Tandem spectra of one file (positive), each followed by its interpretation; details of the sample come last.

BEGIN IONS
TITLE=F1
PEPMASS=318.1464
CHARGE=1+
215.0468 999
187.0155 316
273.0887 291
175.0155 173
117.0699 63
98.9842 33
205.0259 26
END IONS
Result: Neutral losses: C2H7N to 273.0887. Tentative formulas, best first: C14H25NO5P+ (score 0.77, explains 94%); C19H21NNaO2+ (score 0.10, explains 94%). If right, neutral C14H24NO5P, [M+H]+. If C14H25NO5P+: fragments: 273.0887 C12H18O5P+, 215.0468 C9H12O4P+, 187.0155 C7H8O4P+, 175.0155 C6H8O4P+, 117.0699 C9H9+. It comes off at 7.3 min.

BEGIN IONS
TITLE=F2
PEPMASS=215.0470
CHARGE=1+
175.0157 999 C6H8O4P+ (loss of C3H4)
187.0156 818 C7H8O4P+ (loss of C2H4)
215.0474 608 C9H12O4P+ precursor
117.0699 185 C9H9+ (loss of H3PO4)
198.0502 173
115.0542 159 C9H7+ (loss of H5O4P)
198.1490 101
95.0857 99 C7H11+ (loss of C2HO4P)
109.1012 92
107.0490 89 C7H7O+ (loss of C2H5O3P)
91.0540 81 C7H7+ (loss of C2H5O4P)
205.0268 80
95.0490 79 C6H7O+ (loss of C3H5O3P)
170.1538 74
183.1017 74
98.9840 62 H4O4P+ (loss of C9H8)
197.0365 62 C9H10O3P+ (loss of H2O)
123.0804 54 C8H11O+ (loss of CHO3P)
81.0700 50 C6H9+ (loss of C3H3O4P)
127.1117 49
162.1360 48
173.0959 44
END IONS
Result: C9H12O4P+; most likely C9H11O4P as [M+H]+. No structure assigned. It comes off at 7.4 min.

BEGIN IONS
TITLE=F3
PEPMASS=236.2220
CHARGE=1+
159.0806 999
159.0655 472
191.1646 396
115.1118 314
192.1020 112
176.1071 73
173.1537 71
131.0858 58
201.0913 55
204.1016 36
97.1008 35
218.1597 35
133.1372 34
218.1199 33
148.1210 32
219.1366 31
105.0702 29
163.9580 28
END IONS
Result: Neutral losses: C2H7N to 191.1646. It comes off at 7.0 min.

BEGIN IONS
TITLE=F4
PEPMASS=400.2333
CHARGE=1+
365.1978 999
319.1917 888 C19H27O4+ (loss of CH7NO3)
347.1867 824 C20H27O5+ (loss of 2 H2O + NH3)
329.1762 506
365.1591 482
301.1808 472 C19H25O3+ (loss of CH9NO4)
293.1760 380 C17H25O4+ (loss of C3H9NO3)
339.1807 355 C18H27O6+ (loss of C2H7NO)
319.1543 350 C18H23O5+ (loss of C2H11NO2)
347.1487 338
283.1704 283 C19H23O2+ (loss of CH11NO5)
321.1701 280 C18H25O5+ (loss of C2H9NO2)
311.1644 262 C20H23O3+ (loss of H11NO4)
383.1671 253
337.1659 242 C18H25O6+ (loss of C2H9NO)
275.1650 237 C17H23O3+ (loss of C3H11NO4)
305.1396 236 C17H21O5+ (loss of C3H13NO2)
99.0441 235 C5H7O2+
303.1602 230 C18H23O4+ (loss of C2H11NO3)
205.1226 208 C13H17O2+ (loss of C7H17NO5)
301.1440 200 C18H21O4+ (loss of C2H13NO3)
165.0915 199 C10H13O2+
END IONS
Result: C20H34NO7+; most likely C20H30O7 as [M+NH4]+. No structure assigned. It comes off at 6.2 min.

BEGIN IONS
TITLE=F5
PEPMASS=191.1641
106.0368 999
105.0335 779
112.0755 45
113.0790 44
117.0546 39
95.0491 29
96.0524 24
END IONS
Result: Best ion formula, uncertain: C10H23O3+. Another ion of the same compound would help confirm this. It comes off at 7.2 min.

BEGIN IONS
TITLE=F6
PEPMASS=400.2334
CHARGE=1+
196.1333 999 C11H18NO2+
323.1967 918
365.1578 784
114.0551 668
355.2229 654
319.1542 531 C18H23O5+ (loss of C2H11NO2)
347.1865 524 C20H27O5+ (loss of 2 H2O + NH3)
337.1650 475 C18H25O6+ (loss of C2H9NO)
365.2003 465
305.1384 431 C17H21O5+ (loss of C3H13NO2)
347.1485 426
383.1682 389
287.1278 375 C17H19O4+ (loss of C3H15NO3)
383.2122 371
301.1432 346 C18H21O4+ (loss of C2H13NO3)
259.1328 340
301.1796 320 C19H25O3+ (loss of CH9NO4)
351.1417 283
319.1899 279 C19H27O4+ (loss of CH7NO3)
323.1500 276 C17H23O6+ (loss of C3H11NO)
273.1485 272 C17H21O3+ (loss of C3H13NO4)
99.0441 270 C5H7O2+
END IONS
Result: Best ion formula, uncertain: C20H34NO7+. It comes off at 6.5 min.

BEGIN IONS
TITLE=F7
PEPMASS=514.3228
210.1491 999 C12H20NO2+
114.0915 381
224.1284 284 C12H18NO3+
256.1546 266 C13H22NO4+
129.0911 253 C7H13O2+
182.1541 229 C11H20NO+
259.2019 215
206.1178 208 C12H16NO2+
369.2388 201
100.1121 198
337.2125 197
96.0809 194
482.3230 179
228.1597 163 C12H22NO3+
242.1753 161 C13H24NO3+
99.0442 157 C5H7O2+
128.0707 104
209.1651 92
355.2596 91
111.0442 79 C6H7O2+
496.3388 72
133.0861 68 C6H13O3+
END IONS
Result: Best ion formula, uncertain: C23H48NO11+. A better scan would help confirm this. It comes off at 6.7 min.

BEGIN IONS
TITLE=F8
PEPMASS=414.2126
379.1788 999
361.1648 782 C20H25O6+ (loss of 2 H2O + NH3)
333.1695 601 C19H25O5+ (loss of CH7NO3)
315.1591 581 C19H23O4+ (loss of CH9NO4)
99.0442 577 C5H7O2+
379.1316 557
351.1434 497 C18H23O7+ (loss of C2H9NO)
89.0599 470 C4H9O2+
397.1943 463
301.1435 441 C18H21O4+ (loss of C2H11NO4)
333.1330 438 C18H21O6+ (loss of C2H11NO2)
397.1390 409
361.1272 352
319.1488 339
319.1181 329 C17H19O6+ (loss of C3H13NO2)
351.1809 322 C19H27O6+ (loss of CH5NO2)
255.1378 321 C17H19O2+ (loss of C3H13NO6)
287.1638 316 C18H23O3+ (loss of C2H9NO5)
305.1383 309 C17H21O5+ (loss of C3H11NO3)
273.1485 290 C17H21O3+ (loss of C3H11NO5)
231.1386 257 C15H19O2+ (loss of C5H13NO6)
259.1327 249
END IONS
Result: C20H32NO8+; most likely C20H28O8 as [M+NH4]+. No structure assigned. It comes off at 6.0 min.

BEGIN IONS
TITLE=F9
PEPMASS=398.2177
363.1432 999
363.1808 977 C20H27O6+ (loss of H2O + NH3)
345.1701 810 C20H25O5+ (loss of 2 H2O + NH3)
317.1751 725 C19H25O4+ (loss of CH7NO3)
381.1510 716
335.1486 689 C18H23O6+ (loss of C2H9NO)
317.1377 619 C18H21O5+ (loss of C2H11NO2)
299.1648 468 C19H23O3+ (loss of CH9NO4)
381.1920 377 C20H29O7+ (loss of NH3)
335.1855 374 C19H27O5+ (loss of CH5NO2)
345.1326 340
257.1543 314 C17H21O2+ (loss of C3H11NO5)
285.1115 313 C17H17O4+ (loss of C3H15NO3)
299.1281 297 C18H19O4+ (loss of C2H13NO3)
289.1423 297
327.1595 296 C20H23O4+ (loss of H9NO3)
271.1331 287 C17H19O3+ (loss of C3H13NO4)
303.1228 287 C17H19O5+ (loss of C3H13NO2)
285.1483 278 C18H21O3+ (loss of C2H11NO4)
303.1598 272 C18H23O4+ (loss of C2H9NO3)
331.1169 267
321.1336 253 C17H21O6+ (loss of C3H11NO)
END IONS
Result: C20H32NO7+; most likely C20H28O7 as [M+NH4]+. No structure assigned. It comes off at 6.3 min.

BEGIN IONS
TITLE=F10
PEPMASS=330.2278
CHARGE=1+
285.1700 999 C15H25O5+ (loss of C2H7N)
295.1542 559
195.1380 494 C12H19O2+ (loss of C5H13NO3)
241.1433 485 C13H21O4+ (loss of C4H11NO)
114.0913 448
267.1593 443 C15H23O4+ (loss of C2H9NO)
167.1074 332 C10H15O2+ (loss of C7H17NO3)
277.1438 326
139.0755 308 C8H11O2+ (loss of C9H21NO3)
249.1488 302 C15H21O3+ (loss of C2H11NO2)
295.1902 274 C17H27O4+ (loss of H2O + NH3)
313.1646 270
235.1329 257 C14H19O3+ (loss of C3H13NO2)
107.0856 251 C8H11+
149.0965 246 C10H13O+ (loss of C7H19NO4)
281.1394 224
199.1522 222
263.1283 216
165.0912 214 C10H13O2+ (loss of C7H19NO3)
115.0949 213
221.1535 212 C14H21O2+ (loss of C3H11NO3)
239.1641 209 C14H23O3+ (loss of C3H9NO2)
END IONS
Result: Best ion formula, uncertain: C17H32NO5+. It comes off at 6.3 min.

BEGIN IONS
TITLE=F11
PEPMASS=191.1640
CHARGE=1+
115.1119 999 C7H15O+ (loss of C3H8O2)
97.1014 404 C7H13+ (loss of C3H10O3)
117.0548 359
117.0911 212 C6H13O2+ (loss of C4H10O)
173.1539 82 C10H21O2+ (loss of H2O)
103.0393 42
191.1650 41 C10H23O3+ precursor
99.0809 25
77.0604 24
147.9122 23
83.9145 23
75.0447 21
END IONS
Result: Best ion formula, uncertain: C10H23O3+. It comes off at 7.0 min.

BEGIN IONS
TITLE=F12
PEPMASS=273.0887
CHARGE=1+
215.0469 999 C9H12O4P+ (loss of C3H6O)
175.0156 815 C6H8O4P+ (loss of C6H10O)
187.0156 597 C7H8O4P+ (loss of C5H10O)
212.2012 189
99.0805 178 C6H11O+ (loss of C6H7O4P)
117.0699 101 C9H9+ (loss of C3H9O5P)
273.0893 66 C12H18O5P+ precursor
205.0263 56 C7H10O5P+ (loss of C5H8)
115.0544 52 C9H7+ (loss of C3H11O5P)
98.9842 43 H4O4P+ (loss of C12H14O)
81.0700 40
107.0490 40
135.0807 36
95.0492 31
197.0362 28
107.0854 28
91.0543 25
99.0441 24
121.1013 24
255.1378 24
197.1174 23
95.0857 23
END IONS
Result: Best ion formula, uncertain: C12H18O5P+. It comes off at 7.2 min.

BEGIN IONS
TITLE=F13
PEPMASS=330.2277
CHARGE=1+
125.0598 999 C7H9O2+
285.1699 868 C15H25O5+ (loss of C2H7N)
312.9933 859
267.1590 754 C15H23O4+ (loss of C2H9NO)
295.1538 672
249.1482 568 C15H21O3+ (loss of C2H11NO2)
150.0676 557 C9H10O2+•
195.1380 485 C12H19O2+ (loss of C5H13NO3)
241.1433 479 C13H21O4+ (loss of C4H11NO)
277.1436 462
139.0753 436 C8H11O2+ (loss of C9H21NO3)
231.1390 405 C15H19O2+ (loss of C2H13NO3)
267.1231 392
221.1540 382 C14H21O2+ (loss of C3H11NO3)
276.9721 375
167.1428 374 C11H19O+ (loss of C6H13NO4)
107.0855 372 C8H11+
313.1286 357
235.1326 355 C14H19O3+ (loss of C3H13NO2)
253.1082 336
295.1180 329
93.0700 321 C7H9+
END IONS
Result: C17H32NO5+; most likely C17H28O5 as [M+NH4]+. No structure assigned. It comes off at 5.9 min.

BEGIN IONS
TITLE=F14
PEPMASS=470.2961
99.0442 999 C5H7O2+
117.0547 488 C5H9O3+
89.0598 394 C4H9O2+
133.0860 336 C6H13O3+
99.0805 152 C6H11O+
453.2689 143 C21H41O10+ (loss of NH3)
215.1279 124 C11H19O4+
81.0701 102 C6H9+
87.0443 96 C4H7O2+
143.1071 76 C8H15O2+
417.1918 67
303.1808 65
210.1493 60 C12H20NO2+
435.1617 57
259.1551 56
187.1334 55 C10H19O3+
389.1579 54
211.1519 52
453.1750 51
435.2073 46
199.1520 44
161.0816 44 C7H13O4+
END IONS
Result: C21H44NO10+; most likely C21H40O10 as [M+NH4]+. No structure assigned. It comes off at 6.5 min.

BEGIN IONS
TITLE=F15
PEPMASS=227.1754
100.1121 999 C6H14N+ (loss of C6H9NO2)
227.1759 464 C12H23N2O2+ precursor
109.1013 366 C8H13+ (loss of C4H10N2O2)
209.1658 303 C12H21N2O+ (loss of H2O)
170.9768 275
139.0048 144
137.0090 84
149.1326 77 C11H17+ (loss of CH6N2O2)
127.1119 71 C8H15O+ (loss of C4H8N2O)
133.1012 70 C10H13+ (loss of C2H10N2O2)
121.1012 68 C9H13+ (loss of C3H10N2O2)
191.1433 66
173.1327 47
83.0858 44 C6H11+ (loss of C6H12N2O2)
107.0856 44 C8H11+ (loss of C4H12N2O2)
123.0803 35
93.0700 33
135.0806 28
151.1118 26
89.0420 26
85.0648 22
149.0960 22
END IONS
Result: C12H23N2O2+; most likely C12H22N2O2 as [M+H]+. No structure assigned. It comes off at 6.9 min.
Structure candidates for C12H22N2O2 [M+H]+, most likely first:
  1,8-diazacyclotetradecane-2,7-dione, O=C1CCCCC(=O)NCCCCCCN1 (15%)
  not listed (85%)

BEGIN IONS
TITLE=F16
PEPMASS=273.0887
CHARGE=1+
215.0469 999 C9H12O4P+ (loss of C3H6O)
175.0156 896 C6H8O4P+ (loss of C6H10O)
187.0155 475 C7H8O4P+ (loss of C5H10O)
99.0806 230 C6H11O+ (loss of C6H7O4P)
117.0698 100 C9H9+ (loss of C3H9O5P)
126.0913 65
160.0759 60
273.0858 55 C12H18O5P+ precursor
205.0257 50 C7H10O5P+ (loss of C5H8)
95.0495 43 C6H7O+ (loss of C6H11O4P)
115.0543 40 C9H7+ (loss of C3H11O5P)
98.9842 40 H4O4P+ (loss of C12H14O)
135.0805 37
81.0701 34
197.0365 31
107.0857 21
255.1377 20
END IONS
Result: Best ion formula, uncertain: C12H18O5P+. It comes off at 7.0 min.

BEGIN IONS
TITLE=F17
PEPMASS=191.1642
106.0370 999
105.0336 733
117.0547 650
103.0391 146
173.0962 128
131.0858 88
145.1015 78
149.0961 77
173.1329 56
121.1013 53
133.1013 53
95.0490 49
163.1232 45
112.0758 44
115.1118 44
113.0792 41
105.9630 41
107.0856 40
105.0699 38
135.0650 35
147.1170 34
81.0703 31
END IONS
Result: Unknown. It comes off at 7.3 min.

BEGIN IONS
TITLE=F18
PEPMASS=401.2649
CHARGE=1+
114.0915 999 C6H12NO+
256.1547 937 C13H22NO4+ (loss of C7H15NO2)
224.1284 812 C12H18NO3+ (loss of C8H19NO3)
401.2662 651 C20H37N2O6+ precursor
96.0809 569 C6H10N+
129.0911 551 C7H13O2+
206.1178 511 C12H16NO2+ (loss of C8H21NO4)
228.1598 211 C12H22NO3+ (loss of C8H15NO3)
178.1226 152 C11H16NO+
146.1175 105 C7H16NO2+
123.0807 94 C8H11O+
210.1487 86 C12H20NO2+ (loss of C8H17NO4)
180.1382 71 C11H18NO+
291.1579 59
97.0651 44 C6H9O+
309.1725 43
369.2379 31
242.1388 28
107.0861 28
242.1763 27
366.1622 27
100.1124 26
END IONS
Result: [M+H]+ of C20H36N2O6; best candidate, uncertain: COC(=O)CCCCCNC(=O)CCCCC(=O)NCCCCCC(=O)OC. Class: Fatty Acyls. It comes off at 6.6 min.
Structure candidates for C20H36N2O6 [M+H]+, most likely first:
  COC(=O)CCCCCNC(=O)CCCCC(=O)NCCCCCC(=O)OC (63%)
  not listed (37%)

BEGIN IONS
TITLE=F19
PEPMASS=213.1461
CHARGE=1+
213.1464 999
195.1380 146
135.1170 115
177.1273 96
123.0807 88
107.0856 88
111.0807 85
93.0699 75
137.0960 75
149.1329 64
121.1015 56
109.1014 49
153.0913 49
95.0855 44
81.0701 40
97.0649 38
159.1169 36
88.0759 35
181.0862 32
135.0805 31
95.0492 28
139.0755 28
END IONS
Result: Best ion formula, uncertain: C10H22NaO3+. Another ion of the same compound would help confirm this. It comes off at 7.1 min.

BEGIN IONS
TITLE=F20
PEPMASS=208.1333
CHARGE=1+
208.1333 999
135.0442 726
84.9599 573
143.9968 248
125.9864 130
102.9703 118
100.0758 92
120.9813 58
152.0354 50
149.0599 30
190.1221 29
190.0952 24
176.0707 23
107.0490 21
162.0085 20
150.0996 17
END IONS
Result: Composition C12H18NO2+; not identified further. It comes off at 6.8 min.

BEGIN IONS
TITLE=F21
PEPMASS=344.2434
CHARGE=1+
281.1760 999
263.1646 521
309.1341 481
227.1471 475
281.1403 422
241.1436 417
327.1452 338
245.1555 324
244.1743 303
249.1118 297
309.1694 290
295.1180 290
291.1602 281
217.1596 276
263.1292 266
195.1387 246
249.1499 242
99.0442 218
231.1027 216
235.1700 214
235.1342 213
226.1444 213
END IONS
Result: Composition C18H34NO5+; not identified further. A better scan would help confirm this. It comes off at 6.4 min.

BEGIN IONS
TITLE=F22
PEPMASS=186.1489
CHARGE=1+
88.0758 999 C4H10NO+ (loss of C6H10O)
186.1491 429 C10H20NO2+ precursor
99.0805 89 C6H11O+ (loss of C4H9NO)
98.0965 38
88.1124 34
122.1050 31
84.9598 29
93.0701 28
115.1230 25
141.1384 20
133.1015 20
END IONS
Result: C10H20NO2+; most likely C10H19NO2 as [M+H]+. No structure assigned. It comes off at 6.2 min.
Structure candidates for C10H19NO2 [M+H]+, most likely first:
  1-morpholin-4-ylhexan-1-one, CCCCCC(=O)N1CCOCC1 (25%)
  not listed (75%)

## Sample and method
Source given for the study: environmental samples
MS platform: Q Exactive
Material: reef water dissolved organic matter
Setting: coral reef
Data set: Moorea2021 Diel PearlJam Recharge
